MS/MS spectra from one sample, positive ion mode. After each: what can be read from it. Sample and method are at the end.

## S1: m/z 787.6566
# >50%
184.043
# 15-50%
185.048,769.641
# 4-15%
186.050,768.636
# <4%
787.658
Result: Tentatively the lipid SM 40:2;O2 (C45H89N2O6P, [M+H]+). What was isolated is the M+2 isotope of that ion. It comes off at 1335 s.

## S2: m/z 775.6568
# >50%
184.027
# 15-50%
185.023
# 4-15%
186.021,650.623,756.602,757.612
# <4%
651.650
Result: Ion formula probably C44H90N2O6P+. What was isolated is the M+2 isotope of that ion. It comes off at 1357 s.

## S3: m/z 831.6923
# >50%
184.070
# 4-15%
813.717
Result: Ion formula probably C47H96N2O7P+. It comes off at 1347 s.

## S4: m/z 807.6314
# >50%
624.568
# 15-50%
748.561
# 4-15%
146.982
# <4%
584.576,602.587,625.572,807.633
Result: Peaks explained: 748.561 C42H80NNaO6P+, 146.982 C2H5NaO4P+. Tentatively the lipid SM 40:2;O2 (C45H89N2O6P, [M+Na]+). It comes off at 1333 s.

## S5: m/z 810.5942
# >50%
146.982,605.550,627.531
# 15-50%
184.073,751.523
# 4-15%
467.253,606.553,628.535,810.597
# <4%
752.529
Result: Ion formula C44H86NNaO8P+; adduct and structure open. This scan alone may not settle the call. It comes off at 1319 s.

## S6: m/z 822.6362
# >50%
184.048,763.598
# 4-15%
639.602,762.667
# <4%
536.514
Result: Ion formula probably C48H89NO7P+. This scan alone may not settle the call. Some main peaks are unassigned, so the spectrum may be mixed. It comes off at 1294 s.

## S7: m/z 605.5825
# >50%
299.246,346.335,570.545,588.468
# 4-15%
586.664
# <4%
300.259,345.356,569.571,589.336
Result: Reads as inorganic or metal-containing ion. This scan alone may not settle the call. It comes off at 1355 s.

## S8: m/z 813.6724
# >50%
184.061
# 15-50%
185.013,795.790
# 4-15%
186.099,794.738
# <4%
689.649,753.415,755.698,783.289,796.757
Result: Ion formula probably C47H92N2O6P+. What was isolated is the M+2 isotope of that ion. It comes off at 1341 s.

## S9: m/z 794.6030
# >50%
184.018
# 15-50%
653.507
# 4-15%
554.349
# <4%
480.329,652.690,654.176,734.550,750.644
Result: Ion formula probably C46H85NO7P+. Some main peaks are unassigned, so the spectrum may be mixed. It comes off at 1254 s.

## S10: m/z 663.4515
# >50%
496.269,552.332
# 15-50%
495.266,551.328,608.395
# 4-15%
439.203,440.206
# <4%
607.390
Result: Likely Tris(2,4-di-tert-butylphenyl)phosphate, CC(C)(C)c1ccc(OP(=O)(Oc2ccc(C(C)(C)C)cc2C(C)(C)C)Oc2ccc(C(C)(C)C)cc2C(C)(C)C)c(C(C)(C)C)c1 (C42H63O4P, [M+H]+). It comes off at 1263 s.

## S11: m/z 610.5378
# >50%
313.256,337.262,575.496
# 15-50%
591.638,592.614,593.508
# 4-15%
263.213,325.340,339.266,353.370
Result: Ion formula probably C37H72NO5+. It comes off at 1338 s.

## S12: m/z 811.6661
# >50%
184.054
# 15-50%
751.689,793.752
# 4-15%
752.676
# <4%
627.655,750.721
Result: Ion formula probably C47H92N2O6P+. This scan alone may not settle the call. Some main peaks are unassigned, so the spectrum may be mixed. It comes off at 1345 s.

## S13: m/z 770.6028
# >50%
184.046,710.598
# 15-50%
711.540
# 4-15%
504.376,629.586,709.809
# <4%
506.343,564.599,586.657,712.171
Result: Ion formula probably C44H85NO7P+. This scan alone may not settle the call. It comes off at 1285 s.

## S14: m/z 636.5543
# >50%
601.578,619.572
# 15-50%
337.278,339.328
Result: Reads as inorganic or metal-containing ion. It comes off at 1343 s.

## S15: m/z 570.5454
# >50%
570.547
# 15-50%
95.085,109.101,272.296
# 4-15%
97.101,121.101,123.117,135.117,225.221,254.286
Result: Ion formula probably C35H72NO4+. This scan alone may not settle the call. It comes off at 1354 s.

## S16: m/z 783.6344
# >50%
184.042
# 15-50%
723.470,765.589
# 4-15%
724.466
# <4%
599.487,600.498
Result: Probably SM 40:3;O2, C45H87N2O6P, as [M+H]+. This scan alone may not settle the call. It comes off at 1236 s.

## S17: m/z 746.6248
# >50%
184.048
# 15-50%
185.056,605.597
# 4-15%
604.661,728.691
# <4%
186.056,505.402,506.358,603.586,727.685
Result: Ion formula probably C42H86N2O6P+. What was isolated is the M+1 isotope of that ion. It comes off at 1271 s.

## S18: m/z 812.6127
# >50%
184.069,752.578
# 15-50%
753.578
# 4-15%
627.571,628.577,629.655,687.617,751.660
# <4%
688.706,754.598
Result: Ion formula C46H87NO8P+; adduct and structure open. This scan alone may not settle the call. It comes off at 1311 s.

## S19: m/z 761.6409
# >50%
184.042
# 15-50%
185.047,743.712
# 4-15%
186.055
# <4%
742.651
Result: Ion formula probably C43H88N2O6P+. What was isolated is the M+2 isotope of that ion. It comes off at 1317 s.

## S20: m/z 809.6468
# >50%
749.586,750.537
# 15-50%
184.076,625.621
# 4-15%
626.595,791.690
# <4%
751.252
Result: Ion formula probably C47H90N2O6P+. This scan alone may not settle the call. It comes off at 1259 s.

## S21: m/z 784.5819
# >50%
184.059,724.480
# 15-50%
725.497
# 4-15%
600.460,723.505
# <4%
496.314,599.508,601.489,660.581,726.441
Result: Ion C44H83NO8P+, likely [M+H]+ of C44H82NO8P; structure open. This scan alone may not settle the call. It comes off at 1207 s.

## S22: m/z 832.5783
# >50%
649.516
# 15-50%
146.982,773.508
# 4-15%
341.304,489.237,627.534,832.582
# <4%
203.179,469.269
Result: Tentatively the lipid PC 38:4 (C46H84NO8P, [M+Na]+). It comes off at 1233 s.

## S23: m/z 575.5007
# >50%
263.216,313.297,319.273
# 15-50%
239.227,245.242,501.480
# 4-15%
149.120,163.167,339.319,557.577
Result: Ion formula C37H67O4+; adduct and structure open. This scan alone may not settle the call. Some main peaks are unassigned, so the spectrum may be mixed. It comes off at 1339 s.

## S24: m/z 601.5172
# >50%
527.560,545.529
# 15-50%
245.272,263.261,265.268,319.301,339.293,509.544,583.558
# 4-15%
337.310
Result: Fragments: 545.529 C37H69O2+, 337.310 C22H41O2+. Ion formula probably C39H69O4+. It comes off at 1343 s.

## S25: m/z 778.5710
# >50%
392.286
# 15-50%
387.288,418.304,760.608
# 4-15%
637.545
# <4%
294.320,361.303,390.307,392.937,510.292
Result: Ion formula C45H81NO7P+; adduct and structure open. It comes off at 1310 s.

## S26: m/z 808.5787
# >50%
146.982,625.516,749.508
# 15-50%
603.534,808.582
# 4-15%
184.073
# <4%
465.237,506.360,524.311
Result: Ion formula probably C44H84NNaO8P+. Likely class: Glycerophospholipids. It comes off at 1259 s.

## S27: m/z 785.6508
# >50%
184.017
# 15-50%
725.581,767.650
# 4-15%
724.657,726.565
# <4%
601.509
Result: Ion formula probably C45H90N2O6P+. This scan alone may not settle the call. It comes off at 1350 s.

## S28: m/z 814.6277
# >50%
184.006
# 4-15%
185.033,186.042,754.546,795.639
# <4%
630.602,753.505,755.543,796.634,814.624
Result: Ion formula probably C46H89NO8P+. This scan alone may not settle the call. It comes off at 1321 s.

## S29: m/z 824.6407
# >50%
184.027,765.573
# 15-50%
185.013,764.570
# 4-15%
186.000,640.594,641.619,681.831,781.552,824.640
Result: Ion formula probably C48H89NO7P+. What was isolated is the M+2 isotope of that ion. It comes off at 1299 s.

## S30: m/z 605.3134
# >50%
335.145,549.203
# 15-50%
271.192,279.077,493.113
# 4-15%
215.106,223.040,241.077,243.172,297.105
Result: Ion formula C33H51O6P2+; adduct and structure open. This scan alone may not settle the call. Some main peaks are unassigned, so the spectrum may be mixed. It comes off at 1217 s.

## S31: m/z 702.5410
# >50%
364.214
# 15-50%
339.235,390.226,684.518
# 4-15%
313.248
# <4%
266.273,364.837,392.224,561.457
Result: Ion formula C39H77NO7P+; adduct and structure open. This scan alone may not settle the call. It comes off at 1299 s.

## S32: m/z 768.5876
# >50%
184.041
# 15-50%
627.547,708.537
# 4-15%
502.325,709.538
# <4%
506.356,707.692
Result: Ion formula probably C44H83NO7P+. This scan alone may not settle the call. It comes off at 1205 s.

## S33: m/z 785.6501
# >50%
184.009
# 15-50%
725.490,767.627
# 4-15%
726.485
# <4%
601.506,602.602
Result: Ion formula probably C45H90N2O6P+. This scan alone may not settle the call. It comes off at 1313 s.

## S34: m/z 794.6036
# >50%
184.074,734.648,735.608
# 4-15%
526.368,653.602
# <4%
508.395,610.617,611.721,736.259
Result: Ion C46H85NO7P+, likely [M+H]+ of C46H84NO7P; structure open. It comes off at 1289 s.

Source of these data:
Organism or sample type: Homo sapiens
Mass spectrometer: LTQ Velos ETD
Material: blood plasma
Method: LC-MS/MS lipidomics positive mode
Clinical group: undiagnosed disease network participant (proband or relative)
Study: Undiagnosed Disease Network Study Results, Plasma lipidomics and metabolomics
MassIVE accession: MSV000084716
